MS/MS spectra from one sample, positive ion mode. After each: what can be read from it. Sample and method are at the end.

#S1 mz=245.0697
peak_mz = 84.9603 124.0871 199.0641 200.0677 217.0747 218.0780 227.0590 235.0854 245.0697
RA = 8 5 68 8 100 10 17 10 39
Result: Likely metal adduct ion. Retention 54 s.

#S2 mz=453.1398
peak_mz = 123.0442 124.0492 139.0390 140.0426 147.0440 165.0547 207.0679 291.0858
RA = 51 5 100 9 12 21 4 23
label = [C7H7O2+] - [C7H7O3+] - [C9H7O2+] [C9H9O3+] - [C15H15O6+]
Result: Tentatively Catechin 7-O-glucopyranoside, OCC1OC(Oc2cc(O)c3c(c2)OC(c2ccc(O)c(O)c2)C(O)C3)C(O)C(O)C1O or a related isomer (C21H24O11, [M+H]+). Likely class: Flavonoids. Retention 55 s.
Chance of each structure for C21H24O11 [M+H]+: Catechin 7-O-glucopyranoside, OCC1OC(Oc2cc(O)c3c(c2)OC(c2ccc(O)c(O)c2)C(O)C3)C(O)C(O)C1O: 0.50; Catechin-5-O-glucoside, OCC1OC(Oc2cc(O)cc3c2CC(O)C(c2ccc(O)c(O)c2)O3)C(O)C(O)C1O: 0.17; Catechin 4'-O-glucopyranoside, OCC1OC(Oc2ccc(C3Oc4cc(O)cc(O)c4CC3O)cc2O)C(O)C(O)C1O: 0.07; Catechin 3'-glucoside, OCC1OC(Oc2cc(C3Oc4cc(O)cc(O)c4CC3O)ccc2O)C(O)C(O)C1O: 0.05; something else: 0.21

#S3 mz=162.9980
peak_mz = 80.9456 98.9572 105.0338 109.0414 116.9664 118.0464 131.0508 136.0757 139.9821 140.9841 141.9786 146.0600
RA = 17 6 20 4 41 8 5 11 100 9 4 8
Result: Likely inorganic or metal-containing ion. Retention 56 s.

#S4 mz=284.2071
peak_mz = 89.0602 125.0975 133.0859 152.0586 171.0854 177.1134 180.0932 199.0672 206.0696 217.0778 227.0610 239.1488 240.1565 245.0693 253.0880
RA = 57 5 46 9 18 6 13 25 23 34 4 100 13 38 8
label = [C4H9O2+] - [C6H13O3+] - - - - - - - - [C10H23O6+ loss of C2H7N] - - -
Result: C12H30NO6+; most likely C12H26O6 as [M+NH4]+. No structure assigned. Likely class: Organooxygen compounds. A better scan would help confirm this. Retention 56 s.
Chance of each structure for C12H26O6 [M+NH4]+: 3,6,9,12,15-Pentaoxaheptadecan-1-ol, CCOCCOCCOCCOCCOCCO: 0.44; something else: 0.56

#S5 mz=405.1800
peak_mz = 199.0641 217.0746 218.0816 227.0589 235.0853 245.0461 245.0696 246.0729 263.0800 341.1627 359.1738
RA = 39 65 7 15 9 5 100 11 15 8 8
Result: Tentative formulas, best first: C16H29N4O6S+ (score 0.31, explains 97%). Retention 56 s.

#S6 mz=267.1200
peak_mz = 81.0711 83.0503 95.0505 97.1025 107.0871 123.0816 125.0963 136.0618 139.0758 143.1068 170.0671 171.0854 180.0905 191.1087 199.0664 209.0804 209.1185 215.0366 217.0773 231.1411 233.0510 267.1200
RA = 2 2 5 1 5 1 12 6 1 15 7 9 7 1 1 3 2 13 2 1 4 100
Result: Tentative composition C12H20NaO5+. A better scan would help confirm this. Retention 57 s.

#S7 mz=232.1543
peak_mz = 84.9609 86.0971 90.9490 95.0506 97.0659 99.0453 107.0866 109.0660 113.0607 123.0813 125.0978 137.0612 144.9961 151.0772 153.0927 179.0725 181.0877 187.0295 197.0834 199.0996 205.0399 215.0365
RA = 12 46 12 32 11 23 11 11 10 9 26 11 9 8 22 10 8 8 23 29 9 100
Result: Tentative composition C11H22NO4+. Much of the strong signal is not assigned to this ion. Retention 57 s.

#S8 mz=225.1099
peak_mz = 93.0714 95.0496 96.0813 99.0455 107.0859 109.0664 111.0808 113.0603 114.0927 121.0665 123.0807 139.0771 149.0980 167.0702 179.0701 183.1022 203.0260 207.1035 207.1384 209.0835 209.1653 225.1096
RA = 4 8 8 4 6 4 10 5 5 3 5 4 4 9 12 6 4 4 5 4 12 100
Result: C10H18NaO4+; most likely C10H18O4 as [M+Na]+. No structure assigned. Retention 58 s.

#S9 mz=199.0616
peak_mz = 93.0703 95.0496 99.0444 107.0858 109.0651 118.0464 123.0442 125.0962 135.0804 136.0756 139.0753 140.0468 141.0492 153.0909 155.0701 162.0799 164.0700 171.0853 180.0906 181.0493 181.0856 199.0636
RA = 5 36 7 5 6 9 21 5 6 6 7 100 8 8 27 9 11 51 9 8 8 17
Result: Low-mass fragments fit 155.0701 C8H11O3+, 136.0756 C8H10NO+, 123.0442 C7H7O2+, 109.0651 C7H9O+, 99.0444 C5H7O2+, 95.0496 C6H7O+, 93.0703 C7H9+. Retention 60 s.

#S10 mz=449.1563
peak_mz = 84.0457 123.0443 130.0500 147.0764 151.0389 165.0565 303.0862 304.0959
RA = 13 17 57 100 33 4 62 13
label = - [C7H7O2+] [C5H8NO3+] [C5H11N2O3+] [C8H7O3+] - [C16H15O6+] [C19H14NO3+]
Result: C21H25N2O9+; most likely C21H24N2O9 as [M+H]+. No structure assigned. Retention 61 s.
Chance of each structure for C21H24N2O9 [M+H]+: NC(=O)CCC(NCc1c(O)cc(O)c2c1OC(c1ccc(O)c(O)c1)C(O)C2)C(=O)O (in silico): 0.15; something else: 0.85

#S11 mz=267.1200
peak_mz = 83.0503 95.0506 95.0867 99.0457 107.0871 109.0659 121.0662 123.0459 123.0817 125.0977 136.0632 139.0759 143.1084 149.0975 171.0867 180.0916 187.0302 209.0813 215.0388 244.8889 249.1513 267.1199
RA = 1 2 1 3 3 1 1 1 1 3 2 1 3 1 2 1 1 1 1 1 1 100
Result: Tentative composition C12H20NaO5+. A better scan would help confirm this. Retention 62 s.

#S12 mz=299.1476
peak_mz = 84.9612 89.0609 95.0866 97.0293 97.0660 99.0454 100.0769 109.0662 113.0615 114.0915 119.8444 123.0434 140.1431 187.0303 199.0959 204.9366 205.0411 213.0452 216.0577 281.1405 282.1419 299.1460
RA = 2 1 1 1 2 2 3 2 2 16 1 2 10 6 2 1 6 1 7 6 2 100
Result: Low-mass fragments fit 140.1431 C9H18N+, 114.0915 C6H12NO+. Retention 63 s.

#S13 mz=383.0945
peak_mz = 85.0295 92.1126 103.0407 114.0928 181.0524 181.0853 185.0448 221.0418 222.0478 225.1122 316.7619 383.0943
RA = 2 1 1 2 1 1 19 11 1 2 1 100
label = [C4H5O2+] - - - - [C10H13O3+] [C8H9O5+] [C9H10NaO5+] - [C12H17O4+] - [C15H20NaO10+ (precursor)]
Result: [M+Na]+ of C15H20O10; probably Benzoic acid + 1O, 2MeO, O-Hex, COc1cc(C(=O)OC2OC(CO)C(O)C(O)C2O)cc(OC)c1O or a near isomer. Likely class: Tannins. Retention 65 s.
Chance of each structure for C15H20O10 [M+Na]+: Benzoic acid + 1O, 2MeO, O-Hex, COc1cc(C(=O)OC2OC(CO)C(O)C(O)C2O)cc(OC)c1O: 0.13; Glucosyringic acid, COc1cc(C(=O)O)cc(OC)c1OC1OC(CO)C(O)C(O)C1O: 0.04; something else: 0.83

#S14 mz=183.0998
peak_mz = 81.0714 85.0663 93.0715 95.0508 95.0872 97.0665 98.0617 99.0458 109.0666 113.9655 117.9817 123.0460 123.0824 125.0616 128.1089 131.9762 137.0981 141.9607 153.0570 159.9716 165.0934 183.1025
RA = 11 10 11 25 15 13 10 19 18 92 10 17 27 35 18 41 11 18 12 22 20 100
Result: No annotation. Retention 66 s.

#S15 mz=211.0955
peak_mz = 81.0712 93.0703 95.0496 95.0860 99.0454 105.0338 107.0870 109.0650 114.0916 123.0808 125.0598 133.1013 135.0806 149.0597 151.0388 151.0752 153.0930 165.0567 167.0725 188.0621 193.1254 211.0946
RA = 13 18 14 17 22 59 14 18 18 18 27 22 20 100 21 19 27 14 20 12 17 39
label = - [C7H9+] [C6H7O+] [C7H11+] - [C7H5O+] - [C7H9O+] - - [C7H9O2+ loss of C4H6O2] [C10H13+ loss of CH2O4] - [C9H9O2+ loss of C2H6O2] [C8H7O3+ loss of C3H8O] [C9H11O2+ loss of C2H4O2] - - - - - [C11H15O4+ (precursor)]
Result: Tentative composition C11H15O4+. Retention 67 s.

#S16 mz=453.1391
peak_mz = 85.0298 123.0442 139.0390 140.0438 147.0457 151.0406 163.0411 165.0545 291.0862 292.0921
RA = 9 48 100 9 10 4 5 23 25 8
label = - [C7H7O2+] [C7H7O3+] - - - - [C9H9O3+] [C15H15O6+] -
Result: Tentatively Catechin 7-O-glucopyranoside, OCC1OC(Oc2cc(O)c3c(c2)OC(c2ccc(O)c(O)c2)C(O)C3)C(O)C(O)C1O or a related isomer (C21H24O11, [M+H]+). Likely class: Flavonoids. Retention 67 s.
Chance of each structure for C21H24O11 [M+H]+: Catechin 7-O-glucopyranoside, OCC1OC(Oc2cc(O)c3c(c2)OC(c2ccc(O)c(O)c2)C(O)C3)C(O)C(O)C1O: 0.50; Catechin-5-O-glucoside, OCC1OC(Oc2cc(O)cc3c2CC(O)C(c2ccc(O)c(O)c2)O3)C(O)C(O)C1O: 0.17; Catechin 4'-O-glucopyranoside, OCC1OC(Oc2ccc(C3Oc4cc(O)cc(O)c4CC3O)cc2O)C(O)C(O)C1O: 0.07; Catechin 3'-glucoside, OCC1OC(Oc2cc(C3Oc4cc(O)cc(O)c4CC3O)ccc2O)C(O)C(O)C1O: 0.05; something else: 0.21

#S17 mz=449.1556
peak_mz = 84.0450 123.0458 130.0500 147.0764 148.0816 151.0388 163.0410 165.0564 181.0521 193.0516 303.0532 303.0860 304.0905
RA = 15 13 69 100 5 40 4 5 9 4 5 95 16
label = [C4H6NO+] - [C5H8NO3+] [C5H11N2O3+] - [C8H7O3+] - - - - - [C16H15O6+] -
Result: C21H25N2O9+; most likely C21H24N2O9 as [M+H]+. No structure assigned. Retention 67 s.
Chance of each structure for C21H24N2O9 [M+H]+: NC(=O)CCC(NCc1c(O)cc(O)c2c1OC(c1ccc(O)c(O)c1)C(O)C2)C(=O)O (in silico): 0.15; something else: 0.85

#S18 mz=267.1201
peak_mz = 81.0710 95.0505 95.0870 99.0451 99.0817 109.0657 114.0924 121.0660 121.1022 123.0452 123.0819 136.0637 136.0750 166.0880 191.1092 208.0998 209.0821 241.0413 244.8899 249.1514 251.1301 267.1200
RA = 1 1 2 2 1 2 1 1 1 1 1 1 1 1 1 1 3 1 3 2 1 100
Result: Tentative composition C12H20NaO5+. A better scan would help confirm this. Retention 68 s.

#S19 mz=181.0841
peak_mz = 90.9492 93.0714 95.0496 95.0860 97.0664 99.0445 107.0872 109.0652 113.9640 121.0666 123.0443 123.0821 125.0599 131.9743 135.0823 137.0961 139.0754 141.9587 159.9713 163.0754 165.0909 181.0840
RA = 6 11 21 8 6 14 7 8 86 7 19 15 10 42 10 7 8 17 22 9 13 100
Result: Tentative composition C8H14NaO3+. This ion alone may not settle the call. Retention 68 s.

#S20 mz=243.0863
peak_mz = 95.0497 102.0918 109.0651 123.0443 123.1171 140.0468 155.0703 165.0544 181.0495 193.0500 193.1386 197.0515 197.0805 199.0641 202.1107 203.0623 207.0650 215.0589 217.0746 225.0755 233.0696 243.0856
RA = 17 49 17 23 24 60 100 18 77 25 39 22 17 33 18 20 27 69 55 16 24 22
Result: Tentatively 2,3-dihydroxy-1-(4-hydroxy-3,5-dimethoxyphenyl)propan-1-one, COc1cc(C(=O)C(O)CO)cc(OC)c1O (C11H14O6, [M+H]+). Retention 69 s.

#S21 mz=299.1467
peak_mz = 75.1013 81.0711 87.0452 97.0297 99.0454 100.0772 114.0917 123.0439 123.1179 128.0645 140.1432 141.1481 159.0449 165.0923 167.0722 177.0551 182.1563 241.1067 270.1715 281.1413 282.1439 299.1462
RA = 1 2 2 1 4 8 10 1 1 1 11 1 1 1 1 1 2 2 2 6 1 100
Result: Low-mass fragments fit 140.1432 C9H18N+, 114.0917 C6H12NO+. Retention 69 s.

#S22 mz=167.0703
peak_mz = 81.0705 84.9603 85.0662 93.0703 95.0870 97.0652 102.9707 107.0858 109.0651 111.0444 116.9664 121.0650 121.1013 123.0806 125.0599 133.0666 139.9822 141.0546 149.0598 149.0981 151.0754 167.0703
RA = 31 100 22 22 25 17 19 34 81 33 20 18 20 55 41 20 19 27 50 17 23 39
label = [C6H9+ loss of C3H2O3] - - [C7H9+ loss of C2H2O3] - [C6H9O+ loss of C3H2O2] - - [C7H9O+ loss of C2H2O2] [C6H7O2+ loss of C3H4O] - [C8H9O+ loss of CH2O2] - - [C7H9O2+ loss of C2H2O] - - [C7H9O3+ loss of C2H2] [C9H9O2+ loss of H2O] - - [C9H11O3+ (precursor)]
Result: C9H11O3+; most likely C9H10O3 as [M+H]+. No structure assigned. Retention 69 s.
Chance of each structure for C9H10O3 [M+H]+: 3-phenyllactic acid, O=C(O)C(O)Cc1ccccc1: 0.06; 3-[5-(hydroxymethyl)furan-2-yl]-2-methylprop-2-enal, CC(C=O)=Cc1ccc(CO)o1: 0.04; something else: 0.90

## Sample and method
Organism: Homo sapiens
Acquired on: Q Exactive
Preparation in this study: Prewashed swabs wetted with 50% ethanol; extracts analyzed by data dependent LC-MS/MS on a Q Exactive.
Extract: 50% ethanol swab
Material: skin and surface swab
Study: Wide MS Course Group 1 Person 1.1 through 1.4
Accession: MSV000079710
